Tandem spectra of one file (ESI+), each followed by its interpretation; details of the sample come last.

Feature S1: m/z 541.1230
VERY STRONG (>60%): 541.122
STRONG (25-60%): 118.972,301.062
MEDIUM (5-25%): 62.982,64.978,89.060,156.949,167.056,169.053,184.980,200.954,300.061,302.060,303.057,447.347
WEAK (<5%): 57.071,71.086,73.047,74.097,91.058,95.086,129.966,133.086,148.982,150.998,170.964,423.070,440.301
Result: Fragments with one fitting formula: 133.086 C6H13O3+, 95.086 C7H11+, 89.060 C4H9O2+, 74.097 C4H12N+, 71.086 C5H11+, 57.071 C4H9+. Possible markers: 89.060 (polyethylene glycol unit). Elutes at 743 s.

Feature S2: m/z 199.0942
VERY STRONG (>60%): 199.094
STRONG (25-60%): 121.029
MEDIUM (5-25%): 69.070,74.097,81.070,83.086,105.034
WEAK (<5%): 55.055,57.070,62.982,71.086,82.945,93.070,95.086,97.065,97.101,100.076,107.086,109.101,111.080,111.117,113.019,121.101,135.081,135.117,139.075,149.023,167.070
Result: Fragments with one fitting formula: 97.101 C7H13+, 83.086 C6H11+, 71.086 C5H11+, 69.070 C5H9+, 57.070 C4H9+, 55.055 C4H7+. Elutes at 744 s.

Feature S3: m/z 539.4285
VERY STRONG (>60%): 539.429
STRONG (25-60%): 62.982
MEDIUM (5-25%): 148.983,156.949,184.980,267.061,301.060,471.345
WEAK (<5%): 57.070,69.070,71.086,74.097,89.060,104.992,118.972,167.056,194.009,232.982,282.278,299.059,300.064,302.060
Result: Fragments with one fitting formula: 89.060 C4H9O2+, 74.097 C4H12N+, 71.086 C5H11+, 69.070 C5H9+, 57.070 C4H9+. Elutes at 745 s.

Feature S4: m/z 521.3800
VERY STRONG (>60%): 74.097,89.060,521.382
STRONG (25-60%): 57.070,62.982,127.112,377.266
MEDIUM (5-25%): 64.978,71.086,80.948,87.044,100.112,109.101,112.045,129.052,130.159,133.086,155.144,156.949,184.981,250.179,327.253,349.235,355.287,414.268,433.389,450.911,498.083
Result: Fragments with one fitting formula: 155.144 C10H19O+, 130.159 C8H20N+, 109.101 C8H13+, 100.112 C6H14N+, 89.060 C4H9O2+, 87.044 C4H7O2+, 74.097 C4H12N+, 71.086 C5H11+, 57.070 C4H9+. Possible markers: 89.060 (polyethylene glycol unit). Elutes at 745 s.

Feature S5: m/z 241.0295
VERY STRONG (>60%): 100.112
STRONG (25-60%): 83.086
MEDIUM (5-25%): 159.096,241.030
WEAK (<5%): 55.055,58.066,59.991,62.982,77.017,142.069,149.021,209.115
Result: Tentative composition C12H10NaO2S+. This ion alone may not settle the call. Elutes at 746 s.

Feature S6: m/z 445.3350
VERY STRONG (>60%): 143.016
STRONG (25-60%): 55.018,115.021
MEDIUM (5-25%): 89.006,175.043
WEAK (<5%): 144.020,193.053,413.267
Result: Likely methyl 3-(3-octadecoxy-3-oxopropyl)sulfanylpropanoate, CCCCCCCCCCCCCCCCCCOC(=O)CCSCCC(=O)OC or a close isomer (C25H48O4S, [M+H]+). Likely class: Carboxylic acids and derivatives. Confidence 0.77. Elutes at 746 s.
Peak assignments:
  m/z 175.043 C7H11O3S+
  m/z 143.016 C6H7O2S+
  m/z 115.021 C5H7OS+
  m/z 89.006 C3H5OS+
  m/z 55.018 C3H3O+
Ranked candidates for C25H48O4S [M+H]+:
  methyl 3-(3-octadecoxy-3-oxopropyl)sulfanylpropanoate, CCCCCCCCCCCCCCCCCCOC(=O)CCSCCC(=O)OC 77%
  other 23%

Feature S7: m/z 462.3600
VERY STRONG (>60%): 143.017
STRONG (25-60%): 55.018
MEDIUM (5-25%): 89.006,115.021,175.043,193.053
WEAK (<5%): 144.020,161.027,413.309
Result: Tentatively methyl 3-(3-octadecoxy-3-oxopropyl)sulfanylpropanoate, CCCCCCCCCCCCCCCCCCOC(=O)CCSCCC(=O)OC or a related isomer (C25H48O4S, [M+NH4]+). Likely class: Carboxylic acids and derivatives. Confidence 0.52. Elutes at 746 s.
Peak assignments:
  m/z 193.053 C7H13O4S+
  m/z 175.043 C7H11O3S+
  m/z 143.017 C6H7O2S+
  m/z 115.021 C5H7OS+
  m/z 89.006 C3H5OS+
  m/z 55.018 C3H3O+
Ranked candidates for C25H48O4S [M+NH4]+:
  methyl 3-(3-octadecoxy-3-oxopropyl)sulfanylpropanoate, CCCCCCCCCCCCCCCCCCOC(=O)CCSCCC(=O)OC 41%
  other 59%

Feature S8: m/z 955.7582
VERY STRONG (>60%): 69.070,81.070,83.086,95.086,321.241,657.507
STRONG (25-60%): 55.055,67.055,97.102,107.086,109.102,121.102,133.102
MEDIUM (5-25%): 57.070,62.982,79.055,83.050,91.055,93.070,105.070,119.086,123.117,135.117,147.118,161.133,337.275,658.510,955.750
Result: Tentative composition C57H104NaO9+. Elutes at 746 s.
Peak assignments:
  m/z 955.750 C57H104NaO9+ precursor
  m/z 337.275 C21H37O3+
  m/z 321.241 C18H34NaO3+
  m/z 161.133 C12H17+
  m/z 147.118 C11H15+
  m/z 135.117 C10H15+
  m/z 133.102 C10H13+
  m/z 123.117 C9H15+
  m/z 121.102 C9H13+
  m/z 119.086 C9H11+
  m/z 109.102 C8H13+
  m/z 107.086 C8H11+
  m/z 105.070 C8H9+
  m/z 97.102 C7H13+
  m/z 95.086 C7H11+
  m/z 93.070 C7H9+
  m/z 91.055 C7H7+
  m/z 83.086 C6H11+
  m/z 83.050 C5H7O+
  m/z 81.070 C6H9+
  m/z 79.055 C6H7+
  m/z 69.070 C5H9+
  m/z 67.055 C5H7+
  m/z 57.070 C4H9+
  m/z 55.055 C4H7+

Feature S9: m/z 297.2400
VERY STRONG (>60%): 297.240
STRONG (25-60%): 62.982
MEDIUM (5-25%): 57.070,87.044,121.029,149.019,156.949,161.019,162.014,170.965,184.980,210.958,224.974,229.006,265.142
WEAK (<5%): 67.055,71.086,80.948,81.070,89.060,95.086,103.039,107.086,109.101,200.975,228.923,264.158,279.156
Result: Fragments with one fitting formula: 95.086 C7H11+, 89.060 C4H9O2+, 87.044 C4H7O2+, 57.070 C4H9+. Elutes at 747 s.

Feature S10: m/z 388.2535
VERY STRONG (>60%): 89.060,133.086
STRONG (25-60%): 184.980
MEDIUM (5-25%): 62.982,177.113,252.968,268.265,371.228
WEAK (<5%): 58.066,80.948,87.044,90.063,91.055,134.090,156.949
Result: Likely Octaethylene glycol, OCCOCCOCCOCCOCCOCCOCCOCCO (C16H34O9, [M+NH4]+). Likely class: Organooxygen compounds. Confidence 0.84. Elutes at 747 s.
Peak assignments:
  m/z 371.228 C16H35O9+ (NH3 lost)
  m/z 177.113 C8H17O4+ from *CCOCCOCCOCCO
  m/z 133.086 C6H13O3+ from *CCOCCOCCO
  m/z 91.055 C7H7+
  m/z 89.060 C4H9O2+ from *CCOCCO
Ranked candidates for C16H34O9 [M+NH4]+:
  Octaethylene glycol, OCCOCCOCCOCCOCCOCCOCCOCCO 84%
  other 16%

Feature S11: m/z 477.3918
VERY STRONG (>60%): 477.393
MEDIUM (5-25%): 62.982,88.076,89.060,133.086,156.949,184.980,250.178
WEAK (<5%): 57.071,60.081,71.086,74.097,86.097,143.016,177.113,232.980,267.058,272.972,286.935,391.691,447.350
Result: Fragments with one fitting formula: 89.060 C4H9O2+, 88.076 C4H10NO+, 86.097 C5H12N+, 74.097 C4H12N+, 71.086 C5H11+, 60.081 C3H10N+, 57.071 C4H9+. Possible markers: 89.060 (polyethylene glycol unit). Elutes at 747 s.

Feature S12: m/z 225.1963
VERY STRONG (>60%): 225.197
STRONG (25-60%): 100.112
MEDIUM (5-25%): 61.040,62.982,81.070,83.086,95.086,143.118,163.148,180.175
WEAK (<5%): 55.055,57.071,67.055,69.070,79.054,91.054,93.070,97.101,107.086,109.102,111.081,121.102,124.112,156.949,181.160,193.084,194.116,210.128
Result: Tentatively Dicyclohexylurea, O=C(NC1CCCCC1)NC1CCCCC1 or a related isomer (C13H24N2O, [M+H]+). Confidence 0.69. Elutes at 747 s.
Peak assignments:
  m/z 225.197 C13H25N2O+ precursor
  m/z 181.160 C12H21O+ (CH4N2 lost)
  m/z 180.175 C12H22N+ (CH3NO lost)
  m/z 163.148 C12H19+ (CH6N2O lost)
  m/z 143.118 C7H15N2O+ (C6H10 lost)
  m/z 124.112 C8H14N+
  m/z 121.102 C9H13+
  m/z 109.102 C8H13+
  m/z 107.086 C8H11+
  m/z 100.112 C6H14N+
  m/z 97.101 C7H13+
  m/z 95.086 C7H11+
  m/z 93.070 C7H9+
  m/z 83.086 C6H11+
  m/z 81.070 C6H9+
  m/z 79.054 C6H7+
  m/z 69.070 C5H9+
  m/z 67.055 C5H7+
  m/z 57.071 C4H9+
  m/z 55.055 C4H7+
Ranked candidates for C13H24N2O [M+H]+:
  Dicyclohexylurea, O=C(NC1CCCCC1)NC1CCCCC1 37%
  other 63%

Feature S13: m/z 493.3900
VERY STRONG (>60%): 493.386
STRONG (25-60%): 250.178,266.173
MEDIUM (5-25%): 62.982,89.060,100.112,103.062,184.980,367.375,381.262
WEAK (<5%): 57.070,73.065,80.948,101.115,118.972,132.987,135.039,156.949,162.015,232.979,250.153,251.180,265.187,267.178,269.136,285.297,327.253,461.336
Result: Fragments with one fitting formula: 100.112 C6H14N+, 89.060 C4H9O2+, 57.070 C4H9+. Elutes at 747 s.

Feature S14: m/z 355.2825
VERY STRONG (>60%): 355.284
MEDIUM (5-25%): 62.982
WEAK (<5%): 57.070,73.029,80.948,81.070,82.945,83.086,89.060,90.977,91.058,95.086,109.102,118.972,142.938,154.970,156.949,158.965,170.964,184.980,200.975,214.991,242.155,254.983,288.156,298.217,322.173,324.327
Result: Tentative composition C21H39O4+. The call may need more than this one scan. Elutes at 748 s.

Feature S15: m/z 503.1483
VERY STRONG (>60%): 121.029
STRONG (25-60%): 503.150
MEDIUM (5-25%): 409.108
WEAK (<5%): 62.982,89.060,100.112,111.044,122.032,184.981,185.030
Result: Formula candidates: C18H28N2NaO13+ 0.12. Elutes at 748 s.

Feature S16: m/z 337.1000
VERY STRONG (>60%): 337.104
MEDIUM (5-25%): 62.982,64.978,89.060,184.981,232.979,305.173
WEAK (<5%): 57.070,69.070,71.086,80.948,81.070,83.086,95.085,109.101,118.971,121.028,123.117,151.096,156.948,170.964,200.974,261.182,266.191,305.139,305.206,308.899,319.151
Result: Fragments with one fitting formula: 123.117 C9H15+, 109.101 C8H13+, 95.085 C7H11+, 89.060 C4H9O2+, 83.086 C6H11+, 81.070 C6H9+, 71.086 C5H11+, 69.070 C5H9+, 57.070 C4H9+. Possible markers: 89.060 (polyethylene glycol unit). Elutes at 748 s.

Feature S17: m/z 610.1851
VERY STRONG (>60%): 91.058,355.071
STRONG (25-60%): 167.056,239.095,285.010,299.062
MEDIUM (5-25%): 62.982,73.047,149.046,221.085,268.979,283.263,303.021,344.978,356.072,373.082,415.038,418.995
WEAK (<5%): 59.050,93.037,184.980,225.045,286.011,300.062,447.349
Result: Reads as siloxane background ion. Confidence 0.95. Elutes at 749 s.

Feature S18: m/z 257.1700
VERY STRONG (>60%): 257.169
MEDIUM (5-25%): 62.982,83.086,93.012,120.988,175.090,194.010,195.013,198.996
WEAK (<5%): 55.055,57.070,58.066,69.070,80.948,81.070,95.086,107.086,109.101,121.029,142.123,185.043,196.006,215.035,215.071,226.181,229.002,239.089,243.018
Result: Tentative composition C13H25N2OS+. Elutes at 749 s.

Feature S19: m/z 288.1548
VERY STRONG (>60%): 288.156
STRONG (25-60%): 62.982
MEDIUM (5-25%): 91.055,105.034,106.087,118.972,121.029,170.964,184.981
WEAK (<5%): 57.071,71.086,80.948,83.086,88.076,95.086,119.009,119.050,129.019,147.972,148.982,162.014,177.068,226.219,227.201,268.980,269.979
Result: Fragments with one fitting formula: 106.087 C4H12NO2+, 95.086 C7H11+, 91.055 C7H7+, 88.076 C4H10NO+, 57.071 C4H9+. Possible markers: 91.055 (benzyl or tropylium). Elutes at 749 s.

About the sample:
Mass spectrometer: Q Exactive
Method: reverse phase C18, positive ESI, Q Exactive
Run type: blank
Data set: ABX 3D Mouse Plates 1-16
